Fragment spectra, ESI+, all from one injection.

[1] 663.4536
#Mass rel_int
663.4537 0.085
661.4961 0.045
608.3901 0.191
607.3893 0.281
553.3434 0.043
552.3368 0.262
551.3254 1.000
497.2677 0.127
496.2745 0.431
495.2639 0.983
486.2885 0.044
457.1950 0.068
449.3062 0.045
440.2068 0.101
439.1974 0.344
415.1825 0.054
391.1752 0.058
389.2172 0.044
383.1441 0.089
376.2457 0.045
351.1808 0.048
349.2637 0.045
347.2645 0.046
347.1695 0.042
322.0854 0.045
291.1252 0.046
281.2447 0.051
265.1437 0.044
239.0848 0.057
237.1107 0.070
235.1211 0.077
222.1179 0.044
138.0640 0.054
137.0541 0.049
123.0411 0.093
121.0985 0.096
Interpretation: [M+H]+ of C42H63O4P; best candidate, uncertain: Tris(2,4-di-tert-butylphenyl)phosphate, CC(C)(C)c1ccc(OP(=O)(Oc2ccc(C(C)(C)C)cc2C(C)(C)C)Oc2ccc(C(C)(C)C)cc2C(C)(C)C)c(C(C)(C)C)c1. (p = 0.60). Retention 13.0 min.
Structure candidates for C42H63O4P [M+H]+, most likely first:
  0.60 Tris(2,4-di-tert-butylphenyl)phosphate, CC(C)(C)c1ccc(OP(=O)(Oc2ccc(C(C)(C)C)cc2C(C)(C)C)Oc2ccc(C(C)(C)C)cc2C(C)(C)C)c(C(C)(C)C)c1
  0.40 something else
Peak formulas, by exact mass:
  663.4537 precursor
  607.3893 C38H56O4P+
  553.3434 C34H50O4P+
  552.3368 C34H49O4P+•
  551.3254 C34H48O4P+
  496.2745 C30H41O4P+•
  495.2639 C30H40O4P+
  239.0848 C19H11+

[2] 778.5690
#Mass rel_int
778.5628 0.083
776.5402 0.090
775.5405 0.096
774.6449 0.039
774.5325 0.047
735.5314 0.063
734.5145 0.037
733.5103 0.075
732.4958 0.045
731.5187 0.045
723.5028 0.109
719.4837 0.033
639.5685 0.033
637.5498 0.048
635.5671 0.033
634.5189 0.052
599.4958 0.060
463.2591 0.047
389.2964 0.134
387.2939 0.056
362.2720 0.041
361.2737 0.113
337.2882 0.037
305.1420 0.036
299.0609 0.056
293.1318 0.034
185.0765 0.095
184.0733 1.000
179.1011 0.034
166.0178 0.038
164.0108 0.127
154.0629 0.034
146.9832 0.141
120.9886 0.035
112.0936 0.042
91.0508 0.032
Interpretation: Tentative composition C45H81NO7P+. A better scan would help confirm this. (p = 0.73). Retention 13.0 min.
Peak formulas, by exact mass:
  735.5314 C43H76O7P+
  733.5103 C43H74O7P+
  463.2591 C26H40O5P+
  361.2737 C23H37O3+
  164.0108 C4H7NO4P+
  146.9832 C4H4O4P+

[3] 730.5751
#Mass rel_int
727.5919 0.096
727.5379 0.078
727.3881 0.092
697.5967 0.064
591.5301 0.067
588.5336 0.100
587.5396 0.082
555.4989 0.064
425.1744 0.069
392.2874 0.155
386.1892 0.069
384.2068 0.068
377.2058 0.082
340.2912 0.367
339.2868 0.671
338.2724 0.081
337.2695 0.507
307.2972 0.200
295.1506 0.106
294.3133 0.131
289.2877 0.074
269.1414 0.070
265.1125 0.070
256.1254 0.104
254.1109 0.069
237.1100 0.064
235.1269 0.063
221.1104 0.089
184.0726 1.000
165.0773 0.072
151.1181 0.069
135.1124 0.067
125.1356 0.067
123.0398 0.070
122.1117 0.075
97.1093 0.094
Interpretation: Tentative composition C41H81NO7P+. (p = 0.79). Retention 12.8 min.
Peak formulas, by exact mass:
  591.5301 C38H71O4+
  588.5336 C38H70NO3+
  587.5396 C39H71O3+
  377.2058 C18H34O6P+
  339.2868 C21H39O3+
  307.2972 C21H39O+
  294.3133 C20H40N+
  289.2877 C21H37+
  237.1100 C13H17O4+

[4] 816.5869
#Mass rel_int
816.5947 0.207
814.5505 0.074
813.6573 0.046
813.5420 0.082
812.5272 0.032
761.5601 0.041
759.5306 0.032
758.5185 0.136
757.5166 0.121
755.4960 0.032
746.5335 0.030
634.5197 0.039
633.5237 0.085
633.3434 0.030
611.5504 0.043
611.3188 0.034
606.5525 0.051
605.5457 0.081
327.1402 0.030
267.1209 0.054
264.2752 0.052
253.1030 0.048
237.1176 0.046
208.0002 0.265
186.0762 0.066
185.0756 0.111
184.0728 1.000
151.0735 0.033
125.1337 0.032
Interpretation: Tentative composition C48H83NO7P+. A better scan would help confirm this. (p = 0.73). Retention 13.0 min.
Peak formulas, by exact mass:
  816.5947 precursor
  758.5185 C45H75O7P+•
  757.5166 C45H74O7P+
  605.5457 C39H73O4+
  208.0002 C5H7NO6P+

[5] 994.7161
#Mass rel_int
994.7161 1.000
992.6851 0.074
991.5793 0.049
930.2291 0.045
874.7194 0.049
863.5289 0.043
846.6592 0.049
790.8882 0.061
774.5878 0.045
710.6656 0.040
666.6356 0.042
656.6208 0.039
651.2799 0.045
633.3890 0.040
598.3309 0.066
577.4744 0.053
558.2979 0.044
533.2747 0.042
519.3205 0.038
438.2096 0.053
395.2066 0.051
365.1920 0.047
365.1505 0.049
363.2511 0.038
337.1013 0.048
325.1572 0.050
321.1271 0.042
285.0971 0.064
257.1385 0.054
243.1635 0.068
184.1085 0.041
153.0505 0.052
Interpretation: Ion formula C54H101NNaO13+; adduct and structure open. This ion alone may not settle the call. (p = 0.97). Retention 12.4 min.
Peak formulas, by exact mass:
  994.7161 precursor
  774.5878 C44H81NNaO8+
  710.6656 C44H88NO5+
  666.6356 C42H84NO4+
  598.3309 C29H51NaO11+•
  395.2066 C21H31O7+
  365.1920 C18H30NaO6+
  321.1271 C24H17O+
  285.0971 C13H17O7+
  257.1385 C13H21O5+
  184.1085 C11H15NNa+

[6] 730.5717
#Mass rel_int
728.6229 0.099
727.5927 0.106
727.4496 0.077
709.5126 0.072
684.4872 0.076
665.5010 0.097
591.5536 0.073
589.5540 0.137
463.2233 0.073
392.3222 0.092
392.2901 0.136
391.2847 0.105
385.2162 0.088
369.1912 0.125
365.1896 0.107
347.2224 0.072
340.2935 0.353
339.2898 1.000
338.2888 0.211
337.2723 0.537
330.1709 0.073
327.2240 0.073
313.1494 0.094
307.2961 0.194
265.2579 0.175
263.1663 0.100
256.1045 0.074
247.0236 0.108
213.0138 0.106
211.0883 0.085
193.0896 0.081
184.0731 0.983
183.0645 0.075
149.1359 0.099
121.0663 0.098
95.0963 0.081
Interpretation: Tentative composition C41H81NO7P+. (p = 0.89). Retention 12.9 min.
Peak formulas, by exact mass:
  589.5540 C39H73O3+
  392.2901 C20H43NO4P+
  391.2847 C24H39O4+
  347.2224 C21H31O4+
  339.2898 C21H39O3+
  337.2723 C21H37O3+
  183.0645 C9H11O4+

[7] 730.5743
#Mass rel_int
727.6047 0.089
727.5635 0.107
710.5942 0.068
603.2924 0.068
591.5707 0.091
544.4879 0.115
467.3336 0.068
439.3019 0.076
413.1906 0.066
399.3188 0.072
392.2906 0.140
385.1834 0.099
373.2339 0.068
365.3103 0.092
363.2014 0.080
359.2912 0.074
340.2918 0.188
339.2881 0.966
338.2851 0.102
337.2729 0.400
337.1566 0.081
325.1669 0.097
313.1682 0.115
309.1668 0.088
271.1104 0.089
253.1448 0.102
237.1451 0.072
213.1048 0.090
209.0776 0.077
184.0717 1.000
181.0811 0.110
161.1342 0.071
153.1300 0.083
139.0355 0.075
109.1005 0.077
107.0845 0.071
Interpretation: Tentative composition C41H81NO7P+. (p = 0.86). Retention 13.0 min.
Peak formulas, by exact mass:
  591.5707 C39H75O3+
  392.2906 C20H43NO4P+
  373.2339 C16H38O7P+
  359.2912 C24H39O2+
  339.2881 C21H39O3+
  338.2851 C24H36N+
  337.2729 C21H37O3+
  253.1448 C17H19NO+•
  109.1005 C8H13+
  107.0845 C8H11+

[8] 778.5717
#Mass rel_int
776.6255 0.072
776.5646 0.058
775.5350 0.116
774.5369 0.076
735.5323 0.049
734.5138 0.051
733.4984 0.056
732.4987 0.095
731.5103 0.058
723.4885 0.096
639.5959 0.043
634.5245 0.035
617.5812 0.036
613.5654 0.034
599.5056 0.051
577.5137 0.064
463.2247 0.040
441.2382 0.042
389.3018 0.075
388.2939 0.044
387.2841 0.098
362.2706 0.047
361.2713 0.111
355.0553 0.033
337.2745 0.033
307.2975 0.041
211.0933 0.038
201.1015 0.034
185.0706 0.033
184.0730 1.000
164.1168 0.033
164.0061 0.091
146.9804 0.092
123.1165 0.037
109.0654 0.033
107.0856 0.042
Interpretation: Tentative composition C45H81NO7P+. Class: Glycerophospholipids. (p = 0.76). Retention 12.8 min.
Peak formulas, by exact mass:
  735.5323 C43H76O7P+
  734.5138 C42H73NO7P+
  441.2382 C23H38O6P+
  389.3018 C25H41O3+
  361.2713 C23H37O3+
  307.2975 C21H39O+
  107.0856 C8H11+

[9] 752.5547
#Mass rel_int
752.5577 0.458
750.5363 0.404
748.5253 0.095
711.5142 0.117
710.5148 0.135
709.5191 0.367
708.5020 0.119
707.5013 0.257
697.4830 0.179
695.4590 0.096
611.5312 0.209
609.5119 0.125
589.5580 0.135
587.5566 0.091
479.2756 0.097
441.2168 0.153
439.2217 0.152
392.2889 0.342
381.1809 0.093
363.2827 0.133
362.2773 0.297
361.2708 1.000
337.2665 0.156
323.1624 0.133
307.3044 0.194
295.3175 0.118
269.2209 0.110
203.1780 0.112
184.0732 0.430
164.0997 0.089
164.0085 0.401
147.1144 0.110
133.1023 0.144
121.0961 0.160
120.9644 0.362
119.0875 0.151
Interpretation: Tentative composition C41H80NNaO7P+. This ion alone may not settle the call. (p = 0.84). Retention 12.9 min.
Peak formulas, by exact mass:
  752.5577 precursor
  439.2217 C21H37NaO6P+
  203.1780 C15H23+
  164.0085 C2H8NNaO4P+

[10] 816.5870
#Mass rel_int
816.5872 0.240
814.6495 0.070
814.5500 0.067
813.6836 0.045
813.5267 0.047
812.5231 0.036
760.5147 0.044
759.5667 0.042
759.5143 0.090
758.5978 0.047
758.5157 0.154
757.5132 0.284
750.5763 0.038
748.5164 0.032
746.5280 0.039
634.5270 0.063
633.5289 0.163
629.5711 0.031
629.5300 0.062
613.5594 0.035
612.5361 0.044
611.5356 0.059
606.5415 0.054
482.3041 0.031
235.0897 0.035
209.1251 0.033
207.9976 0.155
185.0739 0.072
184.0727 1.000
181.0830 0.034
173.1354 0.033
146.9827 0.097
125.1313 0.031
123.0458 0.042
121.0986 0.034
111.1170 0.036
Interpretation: Tentatively the lipid PC O-40:8 (C48H82NO7P, [M+H]+). (p = 0.58). Retention 12.5 min.
Peak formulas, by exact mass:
  816.5872 precursor
  759.5667 C46H80O6P+
  757.5132 C45H74O7P+
  612.5361 C40H70NO3+
  611.5356 C41H71O3+
  606.5415 C38H72NO4+

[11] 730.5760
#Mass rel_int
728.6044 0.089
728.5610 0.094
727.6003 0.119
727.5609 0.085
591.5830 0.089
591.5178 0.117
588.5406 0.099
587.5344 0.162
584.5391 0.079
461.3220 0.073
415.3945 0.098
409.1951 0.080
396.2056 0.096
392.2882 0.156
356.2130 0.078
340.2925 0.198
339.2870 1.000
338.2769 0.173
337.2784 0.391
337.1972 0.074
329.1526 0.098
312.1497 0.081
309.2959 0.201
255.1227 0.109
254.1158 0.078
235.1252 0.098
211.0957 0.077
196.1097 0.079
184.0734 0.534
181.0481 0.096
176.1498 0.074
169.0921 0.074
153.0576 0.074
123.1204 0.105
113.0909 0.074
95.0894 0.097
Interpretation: Tentative composition C41H81NO7P+. (p = 0.58). Retention 12.9 min.
Peak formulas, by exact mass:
  587.5344 C39H71O3+
  584.5391 C39H70NO2+
  415.3945 C29H51O+
  339.2870 C21H39O3+
  211.0957 C11H15O4+
  196.1097 C7H19NO3P+
  181.0481 C9H9O4+

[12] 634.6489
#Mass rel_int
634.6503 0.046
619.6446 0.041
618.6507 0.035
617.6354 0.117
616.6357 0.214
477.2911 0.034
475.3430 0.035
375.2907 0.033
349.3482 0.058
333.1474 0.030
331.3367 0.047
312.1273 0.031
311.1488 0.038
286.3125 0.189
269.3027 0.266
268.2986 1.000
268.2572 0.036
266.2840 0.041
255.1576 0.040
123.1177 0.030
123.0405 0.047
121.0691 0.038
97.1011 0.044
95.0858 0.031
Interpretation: Ion C42H84NO2+, likely [M+H]+ of C42H83NO2; structure open. A better scan would help confirm this. (p = 0.90). Retention 12.6 min.
Structure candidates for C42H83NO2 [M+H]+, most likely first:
  0.05 CCCCCCCCC=CCCCCCCCCCCCCCC(=O)NCCCCCCCCCCCCCCCCCCO (in silico)
  0.05 N-[(2S,3R)-3-hydroxyoctadecan-2-yl]tetracos-15-enamide, CCCCCCCCC=CCCCCCCCCCCCCCC(=O)NC(C)C(O)CCCCCCCCCCCCCCC
  0.05 CCCCCCCCC=CCCCCCCCCNC(=O)CCCCCCCCCCCCCCCCCCCCCCCO (in silico)
  0.85 something else
Peak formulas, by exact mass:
  634.6503 precursor
  616.6357 C42H82NO+
  331.3367 C24H43+
  268.2986 C18H38N+
  266.2840 C18H36N+
  97.1011 C7H13+

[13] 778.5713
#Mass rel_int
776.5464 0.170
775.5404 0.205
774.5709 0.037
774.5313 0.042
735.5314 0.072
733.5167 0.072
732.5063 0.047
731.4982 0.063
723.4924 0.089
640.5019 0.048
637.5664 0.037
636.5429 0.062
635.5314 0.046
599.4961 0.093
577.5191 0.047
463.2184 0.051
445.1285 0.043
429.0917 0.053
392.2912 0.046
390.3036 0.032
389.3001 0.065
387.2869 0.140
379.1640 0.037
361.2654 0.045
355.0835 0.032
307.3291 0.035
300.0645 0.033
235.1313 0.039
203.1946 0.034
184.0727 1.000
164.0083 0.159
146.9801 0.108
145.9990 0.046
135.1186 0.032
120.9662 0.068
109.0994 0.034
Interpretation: Tentative composition C45H81NO7P+. Retention 12.9 min.
Peak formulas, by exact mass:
  735.5314 C43H76O7P+
  733.5167 C43H74O7P+
  640.5019 C37H71NO5P+
  577.5191 C37H69O4+
  392.2912 C20H43NO4P+
  387.2869 C25H39O3+
  145.9990 C4H5NO3P+

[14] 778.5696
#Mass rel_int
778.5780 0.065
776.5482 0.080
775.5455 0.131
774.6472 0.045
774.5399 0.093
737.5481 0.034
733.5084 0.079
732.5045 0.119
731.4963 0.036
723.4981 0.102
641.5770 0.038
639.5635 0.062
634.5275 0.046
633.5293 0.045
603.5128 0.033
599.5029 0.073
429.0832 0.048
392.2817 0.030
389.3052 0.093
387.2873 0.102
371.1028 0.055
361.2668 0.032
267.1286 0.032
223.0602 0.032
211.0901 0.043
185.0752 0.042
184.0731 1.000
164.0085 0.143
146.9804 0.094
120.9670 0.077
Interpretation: Tentative composition C45H81NO7P+. A better scan would help confirm this. (p = 0.75). Retention 12.8 min.
Peak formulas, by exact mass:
  778.5780 precursor
  732.5045 C43H73O7P+•
  599.5029 C39H67O4+
  389.3052 C25H41O3+
  387.2873 C25H39O3+

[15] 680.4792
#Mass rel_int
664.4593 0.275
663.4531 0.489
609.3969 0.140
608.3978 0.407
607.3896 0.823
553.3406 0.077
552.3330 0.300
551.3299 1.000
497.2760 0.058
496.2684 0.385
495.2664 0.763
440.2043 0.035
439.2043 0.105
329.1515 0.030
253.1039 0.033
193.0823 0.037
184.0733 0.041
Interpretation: [M+NH4]+ of C42H63O4P; best candidate, uncertain: Tris(2,4-di-tert-butylphenyl)phosphate, CC(C)(C)c1ccc(OP(=O)(Oc2ccc(C(C)(C)C)cc2C(C)(C)C)Oc2ccc(C(C)(C)C)cc2C(C)(C)C)c(C(C)(C)C)c1. Class: Organic phosphoric acids and derivatives. (p = 0.59). Retention 13.0 min.
Structure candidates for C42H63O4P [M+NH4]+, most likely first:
  0.59 Tris(2,4-di-tert-butylphenyl)phosphate, CC(C)(C)c1ccc(OP(=O)(Oc2ccc(C(C)(C)C)cc2C(C)(C)C)Oc2ccc(C(C)(C)C)cc2C(C)(C)C)c(C(C)(C)C)c1
  0.41 something else
Peak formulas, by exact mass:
  664.4593 C42H65O4P+•
  663.4531 C42H64O4P+
  608.3978 C38H57O4P+•
  607.3896 C38H56O4P+
  553.3406 C34H50O4P+
  551.3299 C34H48O4P+
  495.2664 C30H40O4P+
  439.2043 C26H32O4P+

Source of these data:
Source: Homo sapiens
Mass spectrometer: maXis
Material: sputum
Method: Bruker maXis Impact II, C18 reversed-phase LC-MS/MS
Extract: ethyl acetate and methanol
Clinical group: cystic fibrosis
Dataset: Longitudinal CF Sputum Samples
Keywords: Cystic Fibrosis
